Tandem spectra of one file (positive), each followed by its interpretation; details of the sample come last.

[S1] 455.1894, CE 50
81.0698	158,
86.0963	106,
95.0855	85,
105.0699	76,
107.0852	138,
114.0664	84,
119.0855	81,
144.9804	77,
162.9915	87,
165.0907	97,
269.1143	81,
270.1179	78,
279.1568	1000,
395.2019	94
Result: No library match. Formula: undetermined. Mass differences fit C6H8O6 to 279.1568. Low-mass fragments fit 119.0855 C9H11+, 114.0664 C4H8N3O+, 105.0699 C8H9+, 95.0855 C7H11+, 86.0963 C5H12N+, 81.0698 C6H9+.

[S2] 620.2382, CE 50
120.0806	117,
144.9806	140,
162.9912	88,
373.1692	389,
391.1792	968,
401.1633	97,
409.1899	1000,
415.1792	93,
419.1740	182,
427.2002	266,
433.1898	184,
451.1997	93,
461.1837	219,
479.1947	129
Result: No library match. Formula: undetermined. Low-mass fragments fit 120.0806 C8H10N+.

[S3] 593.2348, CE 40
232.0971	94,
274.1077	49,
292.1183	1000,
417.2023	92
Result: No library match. Tentative formulas, best first: C28H37N2O12+ 0.52. If C28H37N2O12+: fragment formulas: 417.2023 C22H29N2O6+, 292.1183 C15H18NO5+, 274.1077 C15H16NO4+, 232.0971 C13H14NO3+.

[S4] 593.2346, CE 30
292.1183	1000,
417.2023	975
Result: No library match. Tentative formulas, best first: C28H37N2O12+ 0.57. If C28H37N2O12+: peaks explained: 417.2023 C22H29N2O6+, 292.1183 C15H18NO5+. Mass differences fit C6H8O6 to 417.2023.

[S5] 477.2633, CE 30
60.0809	149 = C3H10N+,
85.0286	389 = C4H5O2+,
122.0272	368 = C3H8NO2S+,
130.0500	522 = C5H8NO3+,
130.0864	166 = C6H12NO2+,
144.1020	123 = C7H14NO2+,
153.1276	100 = C10H17O+,
164.0378	384 = C5H10NO3S+,
255.1594	554 = C14H23O4+,
270.1525	97 = C14H24NO2S+,
330.1736	352 = C16H28NO4S+ (loss of C6H13NO3),
372.1842	262 = C18H30NO5S+ (loss of C4H11NO2),
376.1792	166 = C17H30NO6S+ (loss of C5H11NO),
477.2633	1000 = C22H41N2O7S+ precursor
Result: Tentative composition C22H41N2O7S+.

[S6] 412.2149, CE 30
57.0700	95 = C4H9+,
69.0701	89 = C5H9+,
85.0286	76 = C4H5O2+,
95.0494	111 = C6H7O+,
112.0759	68 = C6H10NO+,
147.0441	75 = C9H7O2+,
148.0429	134 = C5H10NO2S+,
165.0548	175 = C9H9O3+,
168.1384	1000 = C10H18NO+,
213.1639	77 = C16H21+ (loss of C5H13NO5S),
245.0115	206,
273.1851	147 = C18H25O2+ (loss of C3H9NO3S),
309.2540	82,
389.1406	88
Result: Ion C21H34NO5S+, likely [M+H]+ of C21H33NO5S; structure open. This scan alone may not settle the call.

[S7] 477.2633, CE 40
60.0810	140 = C3H10N+,
76.0218	151 = C2H6NS+,
85.0287	1000 = C4H5O2+,
118.0324	141 = C4H8NOS+,
122.0273	719 = C3H8NO2S+,
130.0501	380 = C5H8NO3+,
130.0865	134 = C6H12NO2+,
135.1171	127 = C10H15+,
144.1021	136 = C7H14NO2+,
146.0273	82 = C5H8NO2S+,
153.1277	144 = C10H17O+,
164.0378	188 = C5H10NO3S+,
255.1594	367 = C14H23O4+,
330.1737	239 = C16H28NO4S+ (loss of C6H13NO3)
Result: Ion C22H41N2O7S+, likely [M+H]+ of C22H40N2O7S; structure open.

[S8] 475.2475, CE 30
85.0286	466 = C4H5O2+,
122.0274	158 = C3H8NO2S+,
130.0502	213 = C5H8NO3+,
130.0865	180 = C6H12NO2+,
144.1018	113 = C7H14NO2+,
164.0377	172 = C5H10NO3S+,
201.0546	1000,
253.1434	276 = C14H21O4+,
255.1604	311 = C14H23O4+,
301.1404	362 = C13H21N2O6+ (loss of C9H18OS),
301.1569	110,
302.1387	429,
330.1737	196 = C16H28NO4S+ (loss of C6H11NO3),
372.1848	119 = C18H30NO5S+ (loss of C4H9NO2)
Result: Ion C22H39N2O7S+, likely [M+H]+ of C22H38N2O7S; structure open. This scan alone may not settle the call.
Chance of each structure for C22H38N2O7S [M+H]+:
- CCCCCC=CC(CC(=O)OC(CC(=O)[O-])C[N+](C)(C)C)SCC(NC(C)=O)C(=O)O (in silico) 8%
- CCCCCC=CC(CC(=O)OC(CCC(=O)[O-])[N+](C)(C)C)SCC(NC(C)=O)C(=O)O (in silico) 4%
- other 88%

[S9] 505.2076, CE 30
141.0186	91 = C6H5O4+,
147.0445	120 = C9H7O2+,
213.0916	65 = C14H13O2+,
293.1545	158 = C20H21O2+,
311.1647	144 = C20H23O3+ (loss of C6H10O7),
311.2007	63 = C21H27O2+ (loss of C5H6O8),
328.0852	49,
329.0885	51,
329.1753	1000 = C20H25O4+ (loss of C6H8O6),
329.2077	100
Result: Ion C26H33O10+, likely [M+H]+ of C26H32O10; structure open.

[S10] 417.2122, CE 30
71.0855	204 = C5H11+,
85.1013	295 = C6H13+,
99.0803	185 = C6H11O+,
113.0963	258 = C7H13O+,
139.1119	269 = C9H15O+,
149.0235	334 = C8H5O3+,
178.2271	179,
187.1481	202 = C14H19+,
205.1586	467 = C14H21O+,
223.1693	543 = C14H23O2+ (loss of C6H10O7),
241.0854	254,
241.1418	396,
292.1180	1000,
412.2090	424
Result: Tentative composition C20H33O9+.

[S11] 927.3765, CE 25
203.0703	83 = C12H11O3+,
288.1596	1000 = C17H22NO3+,
464.1917	537 = C23H30NO9+
Result: Ion C46H59N2O18+, likely [2M+H]+ of C23H29NO9; structure open. This ion alone may not settle the call.

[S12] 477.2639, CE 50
69.0699	85 = C5H9+,
76.0215	106 = C2H6NS+,
85.0286	1000 = C4H5O2+,
93.0699	78 = C7H9+,
115.0543	88 = C9H7+,
122.0271	322 = C3H8NO2S+,
130.0499	112 = C5H8NO3+,
135.1167	97 = C10H15+,
143.0492	88 = C10H7O+,
171.0443	113,
201.0548	569,
273.1602	80,
301.1547	101,
409.1904	83
Result: Tentative composition C22H41N2O7S+. This scan alone may not settle the call.

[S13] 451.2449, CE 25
275.2122	1000 = C17H27N2O+ (loss of C6H8O6),
451.2440	63 = C23H35N2O7+ precursor
Result: Tentative composition C23H35N2O7+. This scan alone may not settle the call.
Chance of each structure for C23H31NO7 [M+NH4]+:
- mycophenolate mofetil, COc1c(C)c2c(c(O)c1CC=C(C)CCC(=O)OCCN1CCOCC1)C(=O)OC2 21%
- other 79%

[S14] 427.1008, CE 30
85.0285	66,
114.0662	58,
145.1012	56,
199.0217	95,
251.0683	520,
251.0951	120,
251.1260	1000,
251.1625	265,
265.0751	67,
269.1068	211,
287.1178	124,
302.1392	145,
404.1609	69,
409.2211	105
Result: The ion is C20H20NaO9+. This scan alone may not settle the call.

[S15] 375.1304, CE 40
67.0543	91 = C5H7+,
81.0699	90 = C6H9+,
85.0287	328 = C4H5O2+,
95.0856	87 = C7H11+,
107.0856	90 = C8H11+,
120.0444	136 = C7H6NO+,
135.0556	1000 = C7H7N2O+,
135.1169	109 = C10H15+,
138.0553	985 = C7H8NO2+,
166.0502	575 = C8H8NO3+,
185.0965	589 = C13H13O+ (loss of C4H6N4O5),
194.0685	78,
206.1178	166 = C12H16NO2+ (loss of C5H3N3O4),
282.0877	128 = C15H12N3O3+ (loss of C2H7NO3)
Result: Tentative composition C17H19N4O6+.

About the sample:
Source given for the study: Homo sapiens
Project: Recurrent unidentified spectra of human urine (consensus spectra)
